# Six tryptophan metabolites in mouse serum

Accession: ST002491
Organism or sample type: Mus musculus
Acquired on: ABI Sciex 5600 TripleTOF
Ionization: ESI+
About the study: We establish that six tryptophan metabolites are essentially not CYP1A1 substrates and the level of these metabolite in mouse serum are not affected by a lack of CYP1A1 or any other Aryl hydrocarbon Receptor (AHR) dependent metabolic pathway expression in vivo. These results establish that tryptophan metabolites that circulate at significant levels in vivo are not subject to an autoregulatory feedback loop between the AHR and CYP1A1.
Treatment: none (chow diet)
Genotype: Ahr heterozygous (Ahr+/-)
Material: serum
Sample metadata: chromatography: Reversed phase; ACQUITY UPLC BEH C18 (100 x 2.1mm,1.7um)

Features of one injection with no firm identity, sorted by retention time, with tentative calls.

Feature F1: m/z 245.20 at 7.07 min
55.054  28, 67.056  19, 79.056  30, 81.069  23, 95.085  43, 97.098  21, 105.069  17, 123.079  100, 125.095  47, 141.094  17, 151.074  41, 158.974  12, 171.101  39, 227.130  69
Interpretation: Reads as inorganic or metal-containing ion. A better scan would help confirm this. Estimated probability 0.78.

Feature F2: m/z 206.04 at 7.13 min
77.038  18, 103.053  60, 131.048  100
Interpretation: Reads as inorganic or metal-containing ion. A better scan would help confirm this. Estimated probability 0.78.

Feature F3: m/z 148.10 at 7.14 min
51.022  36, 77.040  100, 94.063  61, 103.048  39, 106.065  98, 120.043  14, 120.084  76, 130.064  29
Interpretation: Reads as inorganic or metal-containing ion. A better scan would help confirm this. Estimated probability 0.78.

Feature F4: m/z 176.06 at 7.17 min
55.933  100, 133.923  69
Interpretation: Reads as inorganic or metal-containing ion. A better scan would help confirm this. Estimated probability 0.78.

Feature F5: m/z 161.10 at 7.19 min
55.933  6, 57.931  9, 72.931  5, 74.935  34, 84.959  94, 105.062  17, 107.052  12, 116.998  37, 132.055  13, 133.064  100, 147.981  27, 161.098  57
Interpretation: Reads as inorganic or metal-containing ion. A better scan would help confirm this. Estimated probability 0.78.

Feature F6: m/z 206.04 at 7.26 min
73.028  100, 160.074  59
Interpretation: Reads as inorganic or metal-containing ion. A better scan would help confirm this. Estimated probability 0.78.

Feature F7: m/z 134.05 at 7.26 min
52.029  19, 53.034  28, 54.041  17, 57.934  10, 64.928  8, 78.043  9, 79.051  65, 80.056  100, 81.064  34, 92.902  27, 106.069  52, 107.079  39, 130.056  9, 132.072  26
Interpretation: Reads as inorganic or metal-containing ion. A better scan would help confirm this. Estimated probability 0.78.

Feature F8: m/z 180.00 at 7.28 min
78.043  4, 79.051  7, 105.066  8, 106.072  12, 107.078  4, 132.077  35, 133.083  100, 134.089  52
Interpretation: Reads as inorganic or metal-containing ion. A better scan would help confirm this. Estimated probability 0.78.

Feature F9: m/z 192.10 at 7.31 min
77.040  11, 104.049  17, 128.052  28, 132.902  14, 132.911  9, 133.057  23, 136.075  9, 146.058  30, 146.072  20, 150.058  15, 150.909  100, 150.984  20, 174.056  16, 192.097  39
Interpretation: Reads as inorganic or metal-containing ion. A better scan would help confirm this. Estimated probability 0.78.

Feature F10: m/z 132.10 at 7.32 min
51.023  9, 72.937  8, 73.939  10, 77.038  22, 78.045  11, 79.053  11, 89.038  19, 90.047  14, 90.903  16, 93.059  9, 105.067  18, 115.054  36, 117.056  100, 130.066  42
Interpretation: Unknown.

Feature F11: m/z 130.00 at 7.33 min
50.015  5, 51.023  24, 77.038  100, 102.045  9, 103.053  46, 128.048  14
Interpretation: Reads as inorganic or metal-containing ion. A better scan would help confirm this. Estimated probability 0.78.

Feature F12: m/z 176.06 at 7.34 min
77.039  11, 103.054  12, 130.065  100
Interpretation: Reads as inorganic or metal-containing ion. A better scan would help confirm this. Estimated probability 0.78.

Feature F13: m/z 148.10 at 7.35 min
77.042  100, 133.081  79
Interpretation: Reads as inorganic or metal-containing ion. A better scan would help confirm this. Estimated probability 0.78.

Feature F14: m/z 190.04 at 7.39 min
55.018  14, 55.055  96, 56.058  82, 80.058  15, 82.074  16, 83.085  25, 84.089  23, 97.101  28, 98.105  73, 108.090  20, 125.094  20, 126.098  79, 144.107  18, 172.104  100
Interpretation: Reads as inorganic or metal-containing ion. A better scan would help confirm this. Estimated probability 0.78.

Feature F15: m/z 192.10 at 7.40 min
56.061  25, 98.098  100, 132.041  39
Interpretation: Reads as inorganic or metal-containing ion. A better scan would help confirm this. Estimated probability 0.78.

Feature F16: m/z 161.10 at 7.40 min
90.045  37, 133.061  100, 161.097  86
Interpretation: Reads as inorganic or metal-containing ion. A better scan would help confirm this. Estimated probability 0.78.

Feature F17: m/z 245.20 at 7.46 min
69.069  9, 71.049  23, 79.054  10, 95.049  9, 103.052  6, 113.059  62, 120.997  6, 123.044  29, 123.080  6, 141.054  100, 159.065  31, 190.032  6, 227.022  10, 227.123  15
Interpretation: Reads as inorganic or metal-containing ion. A better scan would help confirm this. Estimated probability 0.78.

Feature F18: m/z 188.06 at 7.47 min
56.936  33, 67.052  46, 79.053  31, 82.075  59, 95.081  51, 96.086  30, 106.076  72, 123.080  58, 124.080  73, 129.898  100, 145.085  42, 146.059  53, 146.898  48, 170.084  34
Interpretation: Reads as inorganic or metal-containing ion. A better scan would help confirm this. Estimated probability 0.78.

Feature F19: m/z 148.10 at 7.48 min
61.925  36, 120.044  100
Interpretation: Reads as inorganic or metal-containing ion. A better scan would help confirm this. Estimated probability 0.77.

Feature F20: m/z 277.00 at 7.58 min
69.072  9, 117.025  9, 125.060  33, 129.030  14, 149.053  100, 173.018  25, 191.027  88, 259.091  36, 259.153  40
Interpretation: Reads as inorganic or metal-containing ion. A better scan would help confirm this. Estimated probability 0.78.

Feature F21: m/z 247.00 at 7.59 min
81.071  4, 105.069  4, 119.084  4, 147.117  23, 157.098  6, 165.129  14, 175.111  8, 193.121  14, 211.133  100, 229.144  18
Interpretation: Reads as inorganic or metal-containing ion. A better scan would help confirm this. Estimated probability 0.78.

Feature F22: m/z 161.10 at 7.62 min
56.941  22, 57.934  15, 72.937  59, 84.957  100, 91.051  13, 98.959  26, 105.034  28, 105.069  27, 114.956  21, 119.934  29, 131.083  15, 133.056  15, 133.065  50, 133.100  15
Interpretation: Reads as inorganic or metal-containing ion. A better scan would help confirm this. Estimated probability 0.78.

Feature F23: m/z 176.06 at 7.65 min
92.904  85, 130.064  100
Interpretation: Reads as inorganic or metal-containing ion. A better scan would help confirm this. Estimated probability 0.78.

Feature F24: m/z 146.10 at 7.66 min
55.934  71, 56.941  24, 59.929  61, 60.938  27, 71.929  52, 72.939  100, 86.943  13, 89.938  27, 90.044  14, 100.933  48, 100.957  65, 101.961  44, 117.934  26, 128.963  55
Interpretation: Reads as inorganic or metal-containing ion. Estimated probability 0.80.

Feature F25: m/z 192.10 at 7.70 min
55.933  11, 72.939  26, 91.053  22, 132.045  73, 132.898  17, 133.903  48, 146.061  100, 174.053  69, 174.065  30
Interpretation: Reads as inorganic or metal-containing ion. A better scan would help confirm this. Estimated probability 0.78.

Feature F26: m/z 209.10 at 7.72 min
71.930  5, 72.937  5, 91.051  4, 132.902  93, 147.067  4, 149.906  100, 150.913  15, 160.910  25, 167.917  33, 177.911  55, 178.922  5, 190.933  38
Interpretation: Reads as inorganic or metal-containing ion. Estimated probability 0.80.

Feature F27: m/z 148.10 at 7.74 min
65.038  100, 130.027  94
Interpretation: Reads as inorganic or metal-containing ion. A better scan would help confirm this. Estimated probability 0.78.

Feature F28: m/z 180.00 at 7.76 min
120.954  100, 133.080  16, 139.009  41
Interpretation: Reads as inorganic or metal-containing ion. A better scan would help confirm this. Estimated probability 0.78.

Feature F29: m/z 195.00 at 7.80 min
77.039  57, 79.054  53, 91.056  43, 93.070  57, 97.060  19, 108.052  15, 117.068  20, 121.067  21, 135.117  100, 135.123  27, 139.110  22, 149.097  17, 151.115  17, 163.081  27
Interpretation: Not annotated.
